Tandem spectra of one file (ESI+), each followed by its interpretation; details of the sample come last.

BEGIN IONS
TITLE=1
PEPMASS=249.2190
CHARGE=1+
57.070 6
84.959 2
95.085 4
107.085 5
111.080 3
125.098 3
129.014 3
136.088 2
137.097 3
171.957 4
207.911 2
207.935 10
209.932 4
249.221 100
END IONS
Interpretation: By mass alone: 107.085 C8H11+, 57.070 C4H9+. RT 19.5 min.

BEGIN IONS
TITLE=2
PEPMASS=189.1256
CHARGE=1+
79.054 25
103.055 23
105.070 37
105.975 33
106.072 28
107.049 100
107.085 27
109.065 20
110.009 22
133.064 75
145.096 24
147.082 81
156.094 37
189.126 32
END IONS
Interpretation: Neutral losses: C4H8 to 133.064. By mass alone: 109.065 C7H9O+, 107.085 C8H11+, 107.049 C7H7O+, 105.070 C8H9+, 79.054 C6H7+. RT 18.7 min.

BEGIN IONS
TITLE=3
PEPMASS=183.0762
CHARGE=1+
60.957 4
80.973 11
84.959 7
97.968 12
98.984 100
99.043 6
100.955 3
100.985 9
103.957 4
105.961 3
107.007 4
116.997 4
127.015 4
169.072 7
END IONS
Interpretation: [M+H]+ of C6H15O4P; a weak lead is Triethyl phosphate, CCOP(=O)(OCC)OCC or something close to it. Likely class: Organic phosphoric acids and derivatives. RT 18.8 min.
Fragment ions: 80.973 H2O3P+ | 98.984 H4O4P+ (C6H12 lost)
Possible structures for C6H15O4P [M+H]+ (probability): 0.38 Triethyl phosphate, CCOP(=O)(OCC)OCC | 0.62 other

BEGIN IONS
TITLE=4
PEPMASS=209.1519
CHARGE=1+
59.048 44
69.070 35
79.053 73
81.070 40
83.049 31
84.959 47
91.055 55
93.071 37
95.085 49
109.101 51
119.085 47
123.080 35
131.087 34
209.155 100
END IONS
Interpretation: C13H21O2+; most likely C13H20O2 as [M+H]+. No structure assigned. RT 19.3 min.
Fragment ions: 59.048 C3H7O+ | 69.070 C5H9+ | 79.053 C6H7+ | 81.070 C6H9+ | 83.049 C5H7O+ | 91.055 C7H7+ | 93.071 C7H9+ | 95.085 C7H11+ | 109.101 C8H13+ | 119.085 C9H11+ (C4H10O2 lost) | 123.080 C8H11O+ (C5H10O lost) | 209.155 precursor

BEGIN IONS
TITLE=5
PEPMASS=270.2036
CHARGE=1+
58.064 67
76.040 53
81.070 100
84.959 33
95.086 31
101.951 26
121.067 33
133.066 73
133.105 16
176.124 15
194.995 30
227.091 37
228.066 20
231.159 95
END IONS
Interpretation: Ion formula probably C15H28NO3+. Some main peaks are unassigned, so the spectrum may be mixed. RT 18.6 min.

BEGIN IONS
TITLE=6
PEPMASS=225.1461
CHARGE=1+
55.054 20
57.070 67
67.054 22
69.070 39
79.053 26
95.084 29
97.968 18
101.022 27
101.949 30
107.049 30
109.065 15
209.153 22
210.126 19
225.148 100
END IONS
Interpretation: Ion formula probably C13H21O3+. RT 19.7 min.
Fragment ions: 55.054 C4H7+ | 57.070 C4H9+ | 67.054 C5H7+ | 69.070 C5H9+ | 79.053 C6H7+ | 107.049 C7H7O+ | 109.065 C7H9O+ | 225.148 precursor

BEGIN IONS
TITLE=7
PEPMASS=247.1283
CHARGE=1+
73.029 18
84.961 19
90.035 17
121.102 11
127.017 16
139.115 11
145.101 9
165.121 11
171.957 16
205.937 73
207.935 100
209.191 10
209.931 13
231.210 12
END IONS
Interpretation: Ion formula C13H20NaO3+; adduct and structure open. This ion alone may not settle the call. Some main peaks are unassigned, so the spectrum may be mixed. RT 19.7 min.

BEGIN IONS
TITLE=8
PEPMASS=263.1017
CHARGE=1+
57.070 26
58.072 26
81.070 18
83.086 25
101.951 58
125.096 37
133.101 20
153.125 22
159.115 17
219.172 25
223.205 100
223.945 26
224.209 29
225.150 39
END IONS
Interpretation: Ion formula probably C16H16NaO2+. A better scan would help confirm this. Some main peaks are unassigned, so the spectrum may be mixed. RT 18.7 min.

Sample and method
Source: Streptomyces sp.
Preparation in this study: Extracts of broth and mycelium from cultures in medium A and GYM, some with XAD resin; Agilent 6550 Q-TOF LC-MS; data converted to mzXML.
This injection: material: culture broth; medium: GYM; strain: CBMAI 2043
Study: Endophytic Streptomyces sp. CBMAI 2043
